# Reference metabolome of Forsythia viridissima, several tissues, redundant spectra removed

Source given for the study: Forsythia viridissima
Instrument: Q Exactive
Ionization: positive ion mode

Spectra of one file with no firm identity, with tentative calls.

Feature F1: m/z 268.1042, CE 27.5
98.9759:2 136.0618:100[C5H6N5+ protonated adenine] 137.0596:3 187.0443:3 268.1039:8[C10H14N5O4+ precursor]
Result: [M+H]+ of C10H13N5O4, probably Adenosine, Nc1ncnc2c1ncn2C1OC(CO)C(O)C1O. Confidence 0.84.
Chance of each structure for C10H13N5O4 [M+H]+: Adenosine, Nc1ncnc2c1ncn2C1OC(CO)C(O)C1O: 84%; not listed: 16%

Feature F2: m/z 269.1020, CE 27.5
69.0343:39[C4H5O+] 79.0549:12[C6H7+] 81.0705:22[C6H9+] 83.0498:18[C5H7O+] 91.0548:7[C7H7+] 95.0497:14[C6H7O+] 109.0652:35[C7H9O+] 111.0445:7[C6H7O2+] 137.0598:100[C8H9O2+] 155.0703:12[C8H11O3+]
Result: Likely formula C13H16O6 ([M+H]+, ion C13H17O6+). Confidence 0.84.

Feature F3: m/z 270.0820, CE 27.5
59.0500:18[C3H7O+] 73.0656:31[C4H9O+] 75.0450:12[C3H7O2+] 87.0447:22[C4H7O2+] 98.9761:7 103.0393:10[C4H7O3+] 131.0339:13[C5H7O4+] 161.0448:36[C6H9O5+] 217.0345:100[C8H9O7+ (loss of 2 H2O + NH3)] 235.0447:30[C8H11O8+ (loss of H2O + NH3)]
Result: Likely formula C8H12O9 ([M+NH4]+, ion C8H16NO9+). Confidence 0.80.

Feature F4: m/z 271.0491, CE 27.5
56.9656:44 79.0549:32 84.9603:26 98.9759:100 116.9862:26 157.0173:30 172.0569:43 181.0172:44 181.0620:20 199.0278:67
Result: Small ions: 79.0549 C6H7+. No confident formula. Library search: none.

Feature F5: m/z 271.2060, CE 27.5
55.0552:6[C4H7+] 97.1018:7[C7H13+] 133.0650:50[C9H9O+] 147.0805:5[C10H11O+] 175.1120:100[C12H15O+ (loss of C7H12)] 189.1276:7[C13H17O+ (loss of C6H10)] 201.1277:5[C14H17O+ (loss of C5H10)] 211.0757:8 229.1589:6[C16H21O+ (loss of C3H6)] 271.2061:22[C19H27O+ precursor]
Result: Tentative composition C19H27O+. Confidence 0.79.
Chance of each structure for C19H26O [M+H]+: C=CC1(C)CCc2c(CCC=C(C)C)ccc(C)c2O1: 9%; CC=CC1CC(C)(C)c2cc(C(C)=O)ccc2C1(C)C: 7%; CC(=O)c1cc2c(cc1C)C(C)(C)CC1CCCC21C: 3%; not listed: 81%

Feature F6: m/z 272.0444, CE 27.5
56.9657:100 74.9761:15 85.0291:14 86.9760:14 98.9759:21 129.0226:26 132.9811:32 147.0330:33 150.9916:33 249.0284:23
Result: Small ions: 85.0291 C4H5O2+. No confident formula. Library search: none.

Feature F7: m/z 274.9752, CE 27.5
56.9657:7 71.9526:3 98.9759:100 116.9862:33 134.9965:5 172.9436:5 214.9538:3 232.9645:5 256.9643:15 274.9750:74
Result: Reads as inorganic or metal-containing ion. Confidence 0.80.

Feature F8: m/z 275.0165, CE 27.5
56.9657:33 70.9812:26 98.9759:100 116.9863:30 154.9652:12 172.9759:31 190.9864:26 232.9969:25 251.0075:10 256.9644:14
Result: Reads as calcium adduct ion (CaC4H13NO10+). Confidence 0.59.

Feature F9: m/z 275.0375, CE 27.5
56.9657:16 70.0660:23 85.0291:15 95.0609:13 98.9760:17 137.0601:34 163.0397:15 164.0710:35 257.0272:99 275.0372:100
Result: Mass differences fit H2O to 257.0272. Small ions: 137.0601 C8H9O2+, 95.0609 C5H7N2+, 85.0291 C4H5O2+. No confident formula. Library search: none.

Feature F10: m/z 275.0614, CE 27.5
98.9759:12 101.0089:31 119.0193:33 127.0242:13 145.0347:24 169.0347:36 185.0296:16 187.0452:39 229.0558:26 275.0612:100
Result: Mass differences fit CH2O2 to 229.0558. No confident formula. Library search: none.

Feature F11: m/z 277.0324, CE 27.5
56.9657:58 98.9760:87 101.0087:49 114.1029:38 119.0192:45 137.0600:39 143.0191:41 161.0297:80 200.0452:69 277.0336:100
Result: Small ions: 137.0600 C8H9O2+. No confident formula. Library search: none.

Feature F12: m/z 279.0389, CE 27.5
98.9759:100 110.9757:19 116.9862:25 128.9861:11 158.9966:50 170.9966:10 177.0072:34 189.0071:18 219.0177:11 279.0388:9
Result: Reads as calcium adduct ion (CaC8H15O8+). Confidence 0.93.

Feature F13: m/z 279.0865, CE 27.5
57.0708:16[C4H9+] 69.0343:32[C4H5O+] 79.0550:21[C6H7+] 95.0498:19[C6H7O+] 107.0496:27[C7H7O+] 109.0652:16[C7H9O+] 119.0497:15[C8H7O+] 137.0599:92[C8H9O2+] 149.0235:100[C8H5O3+] 165.0744:16
Result: Likely formula C14H14O6 ([M+H]+, ion C14H15O6+). Confidence 0.84.

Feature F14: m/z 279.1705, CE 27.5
57.0708:5[C4H9+] 69.0344:2 81.0342:4 86.0971:100[C5H12N+] 103.0548:4 107.0496:11[C7H7O+] 120.0811:75[C8H10N+] 149.0235:40[C8H5O3+] 166.0865:9[C9H12NO2+] 279.1708:10[C15H23N2O3+ precursor]
Result: Tentatively H-Ile-Phe, CCC(C)C(N)C(=O)NC(Cc1ccccc1)C(=O)O or a related isomer (C15H22N2O3, [M+H]+). Class: Carboxylic acids and derivatives. Confidence 0.63.
Chance of each structure for C15H22N2O3 [M+H]+: H-Leu-Phe-OH, CC(C)CC(N)C(=O)NC(Cc1ccccc1)C(=O)O: 12%; H-Phe-Leu-OH, CC(C)CC(NC(=O)C(N)Cc1ccccc1)C(=O)O: 6%; H-Ile-Phe, CCC(C)C(N)C(=O)NC(Cc1ccccc1)C(=O)O: 5%; Phenylalanylisoleucine, CCC(C)C(NC(=O)C(N)Cc1ccccc1)C(=O)O: 3%; not listed: 74%

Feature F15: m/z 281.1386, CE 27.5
79.0550:100[C6H7+] 91.0549:77[C7H7+] 105.0703:60[C8H9+] 107.0497:71[C7H7O+] 131.0858:69[C10H11+] 143.0858:67[C11H11+] 159.0808:77[C11H11O+] 189.0912:82[C12H13O2+ (loss of C3H8O3)] 207.1020:77[C12H15O3+ (loss of C3H6O2)] 267.1229:74[C14H19O5+ (loss of CH2)]
Result: Likely formula C15H20O5 ([M+H]+, ion C15H21O5+). Confidence 0.84.
Chance of each structure for C15H20O5 [M+H]+: COC(=O)CCC=CCC1C(=O)CC(O)C1C=CC=O: 8%; COC(=O)CCCC=CCC1=CC(OC(C)=O)CC1=O: 4%; not listed: 88%

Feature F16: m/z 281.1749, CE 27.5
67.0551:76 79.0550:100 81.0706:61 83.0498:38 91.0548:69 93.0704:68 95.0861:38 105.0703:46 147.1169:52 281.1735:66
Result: Small ions: 147.1169 C11H15+, 105.0703 C8H9+, 95.0861 C7H11+, 93.0704 C7H9+, 91.0548 C7H7+, 83.0498 C5H7O+, 81.0706 C6H9+. Often a marker: 91.0548 (benzyl or tropylium); isomers are possible. No confident formula. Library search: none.

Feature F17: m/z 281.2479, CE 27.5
67.0551:73[C5H7+] 71.0500:100[C4H7O+] 79.0550:37[C6H7+] 81.0706:94[C6H9+] 93.0705:50[C7H9+] 95.0861:85[C7H11+] 107.0860:27[C8H11+] 109.1016:36[C8H13+] 121.1015:31[C9H13+] 135.1170:28[C10H15+]
Result: Ion formula C18H33O2+; adduct and structure open. Class: Fatty Acyls. Confidence 1.00.

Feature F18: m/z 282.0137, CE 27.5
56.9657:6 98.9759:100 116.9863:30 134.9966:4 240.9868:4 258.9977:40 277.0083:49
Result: Reads as calcium adduct ion (CaC6H12NO9+). Confidence 0.74.

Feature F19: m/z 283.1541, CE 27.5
79.0549:24[C6H7+] 81.0706:20[C6H9+] 93.0704:33[C7H9+] 95.0861:35[C7H11+] 107.0859:26[C8H11+] 135.1169:39[C10H15+] 145.1013:25[C11H13+] 163.1118:56[C11H15O+] 227.1279:100[C12H19O4+ (loss of C3H4O)] 283.1537:43[C15H23O5+ precursor]
Result: Likely formula C15H22O5 ([M+H]+, ion C15H23O5+). Confidence 0.81.

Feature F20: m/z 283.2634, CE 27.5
55.0552:16[C4H7+] 67.0551:46[C5H7+] 69.0708:22[C5H9+] 81.0706:56[C6H9+] 93.0706:20[C7H9+] 95.0862:100[C7H11+] 109.1017:23[C8H13+] 113.0965:26[C7H13O+] 241.0861:27 269.0811:19
Result: Likely formula C18H34O2 ([M+H]+, ion C18H35O2+). Confidence 0.78.

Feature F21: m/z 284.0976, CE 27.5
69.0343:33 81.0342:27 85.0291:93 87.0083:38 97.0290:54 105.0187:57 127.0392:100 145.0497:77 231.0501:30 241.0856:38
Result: Small ions: 145.0497 C6H9O4+, 105.0187 C3H5O4+, 97.0290 C5H5O2+, 87.0083 C3H3O3+, 85.0291 C4H5O2+, 81.0342 C5H5O+. No confident formula. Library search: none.

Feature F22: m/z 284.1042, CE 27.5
181.0649:9[C13H9O+] 197.0598:8[C13H9O2+ (loss of C2H5N3O)] 198.0677:12[C13H10O2+•] 210.0677:10 213.0911:5[C14H13O2+ (loss of CHN3O)] 226.0626:21 240.0783:5 241.0860:76 269.0809:52[C14H11N3O3+•] 284.1044:100[C15H14N3O3+ precursor]
Result: Likely formula C15H13N3O3 ([M+H]+, ion C15H14N3O3+). Confidence 0.72.

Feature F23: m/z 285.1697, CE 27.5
67.0551:16[C5H7+] 81.0342:100[C5H5O+] 81.0707:22[C6H9+] 83.0863:20[C6H11+] 91.0549:20[C7H7+] 95.0497:29[C6H7O+] 105.0704:17[C8H9+] 193.1227:51[C12H17O2+ (loss of C3H8O3)] 253.0867:19 267.1593:19[C15H23O4+ (loss of H2O)]
Result: Likely formula C15H24O5 ([M+H]+, ion C15H25O5+). Confidence 0.70.
Chance of each structure for C15H24O5 [M+H]+: O=C(CCCCCCCc1ccco1)OCC(O)CO (in silico): 11%; CCC=CCC1C(=O)CCC1CC(=O)OCC(O)CO: 10%; not listed: 79%

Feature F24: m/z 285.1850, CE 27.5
97.0654:9[C6H9O+] 111.0809:12[C7H11O+] 149.0962:7[C10H13O+] 211.0752:8 242.0900:9 254.0941:16 255.1382:15[C17H19O2+ (loss of C2H6)] 270.0864:11 270.1617:15[C18H22O2+•] 285.1851:100[C19H25O2+ precursor]
Result: Ion formula C19H25O2+; adduct and structure open. Confidence 0.91.
Chance of each structure for C19H24O2 [M+H]+: androst-4,9(11)-dien-3,17-dione, CC12CCC(=O)C=C1CCC1C2=CCC2(C)C(=O)CCC12: 10%; CC12CCC3C(C=CC4C=C(O)C=CC43C)C1CCC2=O: 6%; not listed: 84%

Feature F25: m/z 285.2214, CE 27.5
147.0806:38[C10H11O+] 149.0963:76[C10H13O+] 175.1119:42[C12H15O+] 189.1275:82[C13H17O+ (loss of C7H12)] 201.1275:95[C14H17O+ (loss of C6H12)] 211.0752:54 242.0897:48 254.0940:100 270.0865:66 285.2210:84[C20H29O+ precursor]
Result: Ion formula C20H29O+; adduct and structure open. Confidence 1.00.

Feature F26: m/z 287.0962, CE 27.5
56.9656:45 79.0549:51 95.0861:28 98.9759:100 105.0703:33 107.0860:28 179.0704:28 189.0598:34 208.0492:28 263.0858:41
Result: Small ions: 107.0860 C8H11+, 105.0703 C8H9+, 95.0861 C7H11+, 79.0549 C6H7+. No confident formula. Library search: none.

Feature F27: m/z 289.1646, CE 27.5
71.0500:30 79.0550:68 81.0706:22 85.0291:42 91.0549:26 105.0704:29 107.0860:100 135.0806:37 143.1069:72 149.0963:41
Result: Mass differences fit C6H10O4 to 143.1069. Small ions: 143.1069 C8H15O2+, 107.0860 C8H11+, 91.0549 C7H7+, 85.0291 C4H5O2+. Often a marker: 91.0549 (benzyl or tropylium); isomers are possible. No confident formula. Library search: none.

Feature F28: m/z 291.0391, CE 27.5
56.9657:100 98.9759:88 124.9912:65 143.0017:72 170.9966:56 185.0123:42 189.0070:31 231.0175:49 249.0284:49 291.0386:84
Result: Reads as calcium adduct ion (CaC9H15O8+). Confidence 0.93.

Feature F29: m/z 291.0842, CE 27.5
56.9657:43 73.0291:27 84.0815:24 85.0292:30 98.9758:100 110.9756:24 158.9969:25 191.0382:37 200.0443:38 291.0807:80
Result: Small ions: 84.0815 C5H10N+. Often a marker: 84.0815 (lysine or pipecolate immonium); isomers are possible. No confident formula. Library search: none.

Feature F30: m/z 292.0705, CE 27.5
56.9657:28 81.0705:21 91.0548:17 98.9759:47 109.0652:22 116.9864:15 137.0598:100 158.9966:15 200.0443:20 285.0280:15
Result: Small ions: 109.0652 C7H9O+, 91.0548 C7H7+, 81.0705 C6H9+. Often a marker: 91.0548 (benzyl or tropylium); isomers are possible. No confident formula. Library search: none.

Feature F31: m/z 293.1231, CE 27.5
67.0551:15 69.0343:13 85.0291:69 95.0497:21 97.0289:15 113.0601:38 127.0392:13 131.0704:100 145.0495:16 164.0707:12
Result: Mass differences fit C6H10O5 to 131.0704, C6H12O6 to 113.0601. Small ions: 131.0704 C6H11O3+, 127.0392 C6H7O3+, 113.0601 C6H9O2+, 97.0289 C5H5O2+, 95.0497 C6H7O+, 85.0291 C4H5O2+. No confident formula. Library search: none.

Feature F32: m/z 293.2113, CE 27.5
67.0551:26[C5H7+] 69.0707:23[C5H9+] 79.0550:33[C6H7+] 81.0706:34[C6H9+] 91.0549:23[C7H7+] 95.0861:22[C7H11+] 105.0704:26[C8H9+] 107.0860:54[C8H11+] 131.0493:45[C9H7O+] 275.2007:100[C18H27O2+ (loss of H2O)]
Result: Tentatively the lipid FA 18:4;O (C18H28O3, [M+H]+). Confidence 0.65.

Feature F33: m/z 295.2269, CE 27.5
67.0551:33[C5H7+] 71.0864:40[C5H11+] 79.0550:35[C6H7+] 81.0706:38[C6H9+] 93.0705:45[C7H9+] 95.0862:29[C7H11+] 99.0810:28[C6H11O+] 135.1170:33[C10H15+] 179.1432:100[C12H19O+] 277.2163:45[C18H29O2+ (loss of H2O)]
Result: Tentatively the lipid FA 18:3;O (C18H30O3, [M+H]+). Confidence 0.54.

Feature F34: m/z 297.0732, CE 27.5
56.9656:34 81.0706:24[C6H9+] 85.0292:30[C4H5O2+] 91.0549:18[C7H7+] 98.9759:57 109.0651:21[C7H9O+] 116.9861:19 137.0598:100[C8H9O2+] 158.9967:16 187.0443:22
Result: Tentative composition C15H14NaO5+. Confidence 0.59.
